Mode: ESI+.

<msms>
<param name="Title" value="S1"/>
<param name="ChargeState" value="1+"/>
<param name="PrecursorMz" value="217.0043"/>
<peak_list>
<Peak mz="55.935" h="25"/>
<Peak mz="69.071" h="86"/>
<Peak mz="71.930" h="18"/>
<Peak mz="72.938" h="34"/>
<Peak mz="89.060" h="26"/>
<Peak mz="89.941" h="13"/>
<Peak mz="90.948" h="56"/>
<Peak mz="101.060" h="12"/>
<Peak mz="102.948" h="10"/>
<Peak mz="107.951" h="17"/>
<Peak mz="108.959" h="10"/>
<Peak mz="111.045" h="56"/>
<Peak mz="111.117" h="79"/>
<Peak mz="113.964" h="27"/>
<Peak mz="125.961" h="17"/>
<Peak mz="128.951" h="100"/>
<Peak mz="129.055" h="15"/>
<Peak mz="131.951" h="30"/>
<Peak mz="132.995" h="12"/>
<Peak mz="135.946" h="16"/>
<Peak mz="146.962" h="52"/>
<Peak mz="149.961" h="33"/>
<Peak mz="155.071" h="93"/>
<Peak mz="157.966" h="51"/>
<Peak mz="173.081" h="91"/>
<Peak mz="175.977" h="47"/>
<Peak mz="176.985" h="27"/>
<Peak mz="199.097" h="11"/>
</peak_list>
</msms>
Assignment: Reads as inorganic or metal-containing ion. It comes off at 0.9 min.

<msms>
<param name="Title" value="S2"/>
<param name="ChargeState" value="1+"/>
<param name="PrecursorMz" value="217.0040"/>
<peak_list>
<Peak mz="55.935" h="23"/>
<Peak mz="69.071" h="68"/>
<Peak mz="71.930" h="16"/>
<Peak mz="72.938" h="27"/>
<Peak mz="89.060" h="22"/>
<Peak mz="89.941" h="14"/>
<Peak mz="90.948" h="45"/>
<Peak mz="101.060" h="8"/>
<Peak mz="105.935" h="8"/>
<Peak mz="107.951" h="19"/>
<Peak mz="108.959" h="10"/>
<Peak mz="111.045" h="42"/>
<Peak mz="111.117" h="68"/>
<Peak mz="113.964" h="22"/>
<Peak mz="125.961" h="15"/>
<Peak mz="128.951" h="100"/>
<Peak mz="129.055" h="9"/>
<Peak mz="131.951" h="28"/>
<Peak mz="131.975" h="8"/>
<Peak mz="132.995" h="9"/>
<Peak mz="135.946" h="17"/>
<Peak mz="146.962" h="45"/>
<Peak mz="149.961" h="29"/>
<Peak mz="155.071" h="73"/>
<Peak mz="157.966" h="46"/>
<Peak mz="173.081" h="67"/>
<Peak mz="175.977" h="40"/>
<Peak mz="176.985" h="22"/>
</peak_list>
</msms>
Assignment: Reads as inorganic or metal-containing ion. It comes off at 0.9 min.

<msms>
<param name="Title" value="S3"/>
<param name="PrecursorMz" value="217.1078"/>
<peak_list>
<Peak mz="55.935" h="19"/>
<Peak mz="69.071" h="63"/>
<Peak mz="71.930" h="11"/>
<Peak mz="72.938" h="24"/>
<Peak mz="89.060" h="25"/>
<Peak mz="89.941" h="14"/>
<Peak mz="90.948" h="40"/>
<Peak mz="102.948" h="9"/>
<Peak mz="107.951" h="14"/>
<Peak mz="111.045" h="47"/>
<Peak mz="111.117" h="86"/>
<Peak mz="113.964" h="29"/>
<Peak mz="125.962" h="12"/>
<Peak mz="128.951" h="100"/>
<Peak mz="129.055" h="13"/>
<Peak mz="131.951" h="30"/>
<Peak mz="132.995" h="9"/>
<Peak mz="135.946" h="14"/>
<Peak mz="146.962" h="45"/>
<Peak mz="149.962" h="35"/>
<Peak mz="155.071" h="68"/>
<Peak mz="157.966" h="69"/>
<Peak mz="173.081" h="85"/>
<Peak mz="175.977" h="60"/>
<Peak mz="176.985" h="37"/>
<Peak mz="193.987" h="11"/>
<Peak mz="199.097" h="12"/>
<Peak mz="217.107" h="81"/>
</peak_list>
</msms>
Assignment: Best ion formula, uncertain: C10H17O5+. A better scan would help confirm this. Some main peaks are unassigned, so the spectrum may be mixed. It comes off at 0.9 min.

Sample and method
Source given for the study: environmental samples
Study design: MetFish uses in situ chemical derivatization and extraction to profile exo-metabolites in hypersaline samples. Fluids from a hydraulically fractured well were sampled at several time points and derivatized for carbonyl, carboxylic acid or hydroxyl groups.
Method: hydroxyl derivatization
Title: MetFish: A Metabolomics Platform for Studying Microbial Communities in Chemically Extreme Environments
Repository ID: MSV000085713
